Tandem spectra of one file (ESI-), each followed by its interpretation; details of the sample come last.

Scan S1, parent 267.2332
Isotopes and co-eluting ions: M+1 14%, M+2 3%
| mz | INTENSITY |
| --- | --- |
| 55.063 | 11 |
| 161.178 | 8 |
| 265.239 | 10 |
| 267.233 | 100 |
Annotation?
Ion formula probably C17H31O2-. RT = 309 s Energy setting: 77.

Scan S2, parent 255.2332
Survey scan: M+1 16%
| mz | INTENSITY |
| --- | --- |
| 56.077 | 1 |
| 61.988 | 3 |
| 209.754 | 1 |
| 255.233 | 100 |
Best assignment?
The ion is C16H31O2-. RT = 318 s Energy setting: 77.

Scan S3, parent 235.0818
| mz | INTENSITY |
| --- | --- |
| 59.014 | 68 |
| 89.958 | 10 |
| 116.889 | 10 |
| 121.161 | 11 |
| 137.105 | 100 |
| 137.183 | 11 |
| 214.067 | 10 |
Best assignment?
Neutral losses: H3PO4 to 137.105. No confident formula. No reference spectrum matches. RT = 310 s Energy setting: 77.

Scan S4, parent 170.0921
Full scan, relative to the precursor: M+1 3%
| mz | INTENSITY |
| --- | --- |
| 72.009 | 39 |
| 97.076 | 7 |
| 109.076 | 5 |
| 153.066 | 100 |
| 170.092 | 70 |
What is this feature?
Neutral losses: NH3 to 153.066. No confident formula. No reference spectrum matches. RT = 317 s Energy setting: 77.

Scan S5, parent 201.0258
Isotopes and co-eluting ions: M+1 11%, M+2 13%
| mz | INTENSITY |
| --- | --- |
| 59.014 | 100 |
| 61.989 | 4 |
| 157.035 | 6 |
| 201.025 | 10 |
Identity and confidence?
Candidate ion formulas, none certain: C5H13O4S2- 0.13. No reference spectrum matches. RT = 314 s Energy setting: 77.

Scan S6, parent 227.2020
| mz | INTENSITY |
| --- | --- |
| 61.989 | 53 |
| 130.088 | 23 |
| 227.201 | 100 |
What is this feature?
The ion is C14H27O2-. A better scan would help confirm this. The spectrum may be mixed. RT = 311 s Energy setting: 77.

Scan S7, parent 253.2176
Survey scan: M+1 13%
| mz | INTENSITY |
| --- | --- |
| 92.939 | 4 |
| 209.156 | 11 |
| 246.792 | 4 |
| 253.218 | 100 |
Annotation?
Tentatively the lipid FA 16:1 (C16H30O2, [M-H]-). RT = 312 s Energy setting: 77.
Peak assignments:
- m/z 209.156 C13H21O2- loss of C3H8
- m/z 253.218 C16H29O2- precursor

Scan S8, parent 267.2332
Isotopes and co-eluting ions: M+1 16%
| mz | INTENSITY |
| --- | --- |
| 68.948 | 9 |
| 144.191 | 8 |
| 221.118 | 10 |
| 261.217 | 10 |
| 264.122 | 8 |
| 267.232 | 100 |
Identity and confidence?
Ion formula probably C17H31O2-. RT = 317 s Energy setting: 77.

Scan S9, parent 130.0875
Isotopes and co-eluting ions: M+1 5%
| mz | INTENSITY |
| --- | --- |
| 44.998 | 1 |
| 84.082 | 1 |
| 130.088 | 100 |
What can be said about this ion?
The ion is C6H12NO2-. Class: Carboxylic acids and derivatives. A better scan would help confirm this. RT = 312 s Energy setting: 77.
Peak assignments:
- m/z 44.998 CHO2- loss of C5H11N
- m/z 84.082 C5H10N- loss of CH2O2
- m/z 130.088 C6H12NO2- precursor

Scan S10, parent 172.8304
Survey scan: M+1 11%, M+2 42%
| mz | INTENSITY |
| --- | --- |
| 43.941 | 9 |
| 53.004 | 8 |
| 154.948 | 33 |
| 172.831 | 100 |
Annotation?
Likely inorganic or metal-containing ion. A better scan would help confirm this. RT = 318 s Energy setting: 77.

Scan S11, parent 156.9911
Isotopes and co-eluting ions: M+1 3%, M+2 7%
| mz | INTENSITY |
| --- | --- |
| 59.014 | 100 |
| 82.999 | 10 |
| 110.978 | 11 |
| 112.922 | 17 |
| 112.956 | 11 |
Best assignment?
Neutral losses: H3PO4 to 59.014. No confident formula. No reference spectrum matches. RT = 313 s Energy setting: 77.

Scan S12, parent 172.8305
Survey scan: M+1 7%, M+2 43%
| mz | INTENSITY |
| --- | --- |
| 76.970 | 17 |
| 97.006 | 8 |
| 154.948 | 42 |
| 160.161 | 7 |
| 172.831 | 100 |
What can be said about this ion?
Likely inorganic or metal-containing ion. RT = 314 s Energy setting: 77.

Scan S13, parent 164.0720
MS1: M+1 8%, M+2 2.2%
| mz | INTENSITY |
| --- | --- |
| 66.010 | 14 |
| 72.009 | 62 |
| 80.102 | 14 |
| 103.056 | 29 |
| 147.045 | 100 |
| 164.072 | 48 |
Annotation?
Tentatively Phenylalanine, NC(Cc1ccccc1)C(=O)O or a related isomer (C9H11NO2, [M-H]-). RT = 309 s Energy setting: 77.
Possible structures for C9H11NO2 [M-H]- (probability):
- 41% Phenylalanine, NC(Cc1ccccc1)C(=O)O
- 59% other
Peak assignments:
- m/z 72.009 C2H2NO2- loss of C7H8
- m/z 103.056 C8H7- loss of CH3NO2
- m/z 147.045 C9H7O2- loss of NH3
- m/z 164.072 C9H10NO2- precursor

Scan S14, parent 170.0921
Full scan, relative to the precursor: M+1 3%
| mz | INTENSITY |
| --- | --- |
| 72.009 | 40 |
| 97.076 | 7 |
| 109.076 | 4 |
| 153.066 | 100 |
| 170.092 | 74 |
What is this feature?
Neutral losses: NH3 to 153.066. No confident formula. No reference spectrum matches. RT = 310 s Energy setting: 77.

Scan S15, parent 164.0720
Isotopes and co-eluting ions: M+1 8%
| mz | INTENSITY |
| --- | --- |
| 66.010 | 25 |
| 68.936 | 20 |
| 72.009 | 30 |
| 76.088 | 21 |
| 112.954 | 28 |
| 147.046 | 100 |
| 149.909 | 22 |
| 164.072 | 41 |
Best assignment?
Tentatively Phenylalanine, NC(Cc1ccccc1)C(=O)O (C9H11NO2, [M-H]-). RT = 316 s Energy setting: 77.
Possible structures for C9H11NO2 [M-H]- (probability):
- 61% Phenylalanine, NC(Cc1ccccc1)C(=O)O
- 39% other
Peak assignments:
- m/z 72.009 C2H2NO2- loss of C7H8
- m/z 147.046 C9H7O2- loss of NH3
- m/z 164.072 C9H10NO2- precursor

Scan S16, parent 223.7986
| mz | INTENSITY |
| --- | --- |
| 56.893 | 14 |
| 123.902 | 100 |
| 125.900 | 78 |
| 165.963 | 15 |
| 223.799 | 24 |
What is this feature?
Likely inorganic or metal-containing ion. A better scan would help confirm this. RT = 310 s Energy setting: 77.

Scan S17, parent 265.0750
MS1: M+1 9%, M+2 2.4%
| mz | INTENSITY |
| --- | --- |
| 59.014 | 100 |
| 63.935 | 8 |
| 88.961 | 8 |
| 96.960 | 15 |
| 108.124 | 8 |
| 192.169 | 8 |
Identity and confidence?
Likely formula C10H18O6S ([M-H]-, ion C10H17O6S-). A better scan would help confirm this. RT = 312 s Energy setting: 77.
Peak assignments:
- m/z 59.014 C2H3O2-
- m/z 96.960 HO4S-

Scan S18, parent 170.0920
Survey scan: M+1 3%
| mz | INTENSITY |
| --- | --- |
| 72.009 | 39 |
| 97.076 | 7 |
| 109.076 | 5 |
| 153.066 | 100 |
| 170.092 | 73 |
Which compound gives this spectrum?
Neutral losses: NH3 to 153.066. No confident formula. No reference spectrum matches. RT = 314 s Energy setting: 77.

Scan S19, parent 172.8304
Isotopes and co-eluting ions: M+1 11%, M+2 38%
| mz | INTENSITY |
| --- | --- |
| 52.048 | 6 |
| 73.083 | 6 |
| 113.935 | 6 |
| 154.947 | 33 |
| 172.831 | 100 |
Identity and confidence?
Likely inorganic or metal-containing ion. RT = 310 s Energy setting: 77.

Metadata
Organism or sample type: Escherichia coli
Instrument: Thermo Orbitrap Exploris 240
Time: 4 h
Strain: clinical isolate
Material: bacterial cell pellet
Dose: 4x MIC
Dataset: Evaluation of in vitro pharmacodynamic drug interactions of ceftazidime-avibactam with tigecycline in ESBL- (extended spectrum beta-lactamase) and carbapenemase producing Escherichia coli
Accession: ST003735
